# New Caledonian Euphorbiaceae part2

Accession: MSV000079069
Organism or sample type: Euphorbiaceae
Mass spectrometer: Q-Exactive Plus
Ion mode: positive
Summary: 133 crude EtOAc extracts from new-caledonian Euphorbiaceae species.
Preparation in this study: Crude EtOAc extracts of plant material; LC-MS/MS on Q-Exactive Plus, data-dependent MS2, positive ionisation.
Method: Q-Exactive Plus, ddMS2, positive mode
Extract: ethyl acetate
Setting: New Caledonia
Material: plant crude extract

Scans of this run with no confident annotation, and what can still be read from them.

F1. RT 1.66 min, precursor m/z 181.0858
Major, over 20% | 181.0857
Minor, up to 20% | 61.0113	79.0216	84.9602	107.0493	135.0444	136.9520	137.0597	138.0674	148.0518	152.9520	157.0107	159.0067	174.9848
Low-mass fragments fit 107.0493 C7H7O+.

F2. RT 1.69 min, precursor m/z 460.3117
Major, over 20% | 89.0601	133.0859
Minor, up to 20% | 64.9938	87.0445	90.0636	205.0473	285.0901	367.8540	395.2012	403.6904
Low-mass fragments fit 133.0859 C6H13O3+, 89.0601 C4H9O2+, 87.0445 C4H7O2+. Commonly read as 133.0859 (polyethylene glycol unit), 89.0601 (polyethylene glycol unit), though other structures fit.

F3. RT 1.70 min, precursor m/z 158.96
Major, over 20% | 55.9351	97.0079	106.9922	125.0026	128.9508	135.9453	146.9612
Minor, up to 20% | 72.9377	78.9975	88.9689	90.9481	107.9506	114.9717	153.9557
Likely inorganic or metal-containing ion.

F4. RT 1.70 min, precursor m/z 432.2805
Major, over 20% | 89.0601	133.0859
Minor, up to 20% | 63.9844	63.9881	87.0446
Low-mass fragments fit 133.0859 C6H13O3+, 89.0601 C4H9O2+. Commonly read as 133.0859 (polyethylene glycol unit), 89.0601 (polyethylene glycol unit), though other structures fit.

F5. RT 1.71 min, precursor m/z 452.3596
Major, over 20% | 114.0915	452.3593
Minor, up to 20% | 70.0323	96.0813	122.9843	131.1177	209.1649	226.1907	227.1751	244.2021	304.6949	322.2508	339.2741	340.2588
Low-mass fragments fit 131.1177 C6H15N2O+, 114.0915 C6H12NO+, 96.0813 C6H10N+.

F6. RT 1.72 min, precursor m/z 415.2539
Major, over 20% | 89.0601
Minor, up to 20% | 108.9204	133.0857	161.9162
Low-mass fragments fit 89.0601 C4H9O2+. Commonly read as 89.0601 (polyethylene glycol unit), though other structures fit.

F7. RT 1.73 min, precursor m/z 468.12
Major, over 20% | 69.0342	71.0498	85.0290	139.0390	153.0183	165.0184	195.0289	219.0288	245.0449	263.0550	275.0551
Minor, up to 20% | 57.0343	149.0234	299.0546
Best ion formula, uncertain: C21H23O12+. What was isolated is the M+1 isotope of that ion.

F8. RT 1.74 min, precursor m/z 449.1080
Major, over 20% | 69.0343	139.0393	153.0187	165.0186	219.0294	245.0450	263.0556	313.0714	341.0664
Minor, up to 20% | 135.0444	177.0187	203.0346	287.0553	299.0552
Low-mass fragments fit 139.0393 C7H7O3+.

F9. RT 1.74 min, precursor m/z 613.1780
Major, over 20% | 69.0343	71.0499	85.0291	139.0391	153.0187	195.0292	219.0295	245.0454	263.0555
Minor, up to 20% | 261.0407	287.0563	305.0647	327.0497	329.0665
Low-mass fragments fit 139.0391 C7H7O3+.

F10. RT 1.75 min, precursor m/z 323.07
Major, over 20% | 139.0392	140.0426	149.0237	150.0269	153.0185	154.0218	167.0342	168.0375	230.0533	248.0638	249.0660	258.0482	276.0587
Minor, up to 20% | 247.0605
Low-mass fragments fit 139.0392 C7H7O3+.

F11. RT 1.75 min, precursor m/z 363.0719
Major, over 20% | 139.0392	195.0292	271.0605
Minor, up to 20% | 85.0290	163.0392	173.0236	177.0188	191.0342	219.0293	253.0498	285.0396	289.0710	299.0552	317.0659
Low-mass fragments fit 139.0392 C7H7O3+, 85.0290 C4H5O2+.

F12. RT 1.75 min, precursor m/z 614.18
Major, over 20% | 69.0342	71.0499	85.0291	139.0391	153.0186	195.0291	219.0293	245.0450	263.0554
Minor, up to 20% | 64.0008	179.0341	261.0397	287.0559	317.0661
Ion C27H33O16+, likely [M+H]+ of C27H32O16; structure open. Class: Flavonoids. What was isolated is the M+1 isotope of that ion.

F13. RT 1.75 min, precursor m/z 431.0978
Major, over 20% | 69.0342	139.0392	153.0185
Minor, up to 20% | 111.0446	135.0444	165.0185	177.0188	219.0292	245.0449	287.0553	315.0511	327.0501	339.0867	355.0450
Low-mass fragments fit 139.0392 C7H7O3+, 111.0446 C6H7O2+.

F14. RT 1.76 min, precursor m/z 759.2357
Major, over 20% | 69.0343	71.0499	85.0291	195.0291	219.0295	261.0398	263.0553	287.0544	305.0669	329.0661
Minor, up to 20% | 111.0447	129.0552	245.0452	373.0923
Low-mass fragments fit 129.0552 C6H9O3+, 111.0447 C6H7O2+, 85.0291 C4H5O2+.

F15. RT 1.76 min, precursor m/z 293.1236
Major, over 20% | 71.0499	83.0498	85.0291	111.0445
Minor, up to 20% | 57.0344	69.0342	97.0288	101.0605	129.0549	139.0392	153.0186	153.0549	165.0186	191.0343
Low-mass fragments fit 129.0549 C6H9O3+, 111.0445 C6H7O2+, 97.0288 C5H5O2+, 85.0291 C4H5O2+, 83.0498 C5H7O+, 69.0342 C4H5O+.
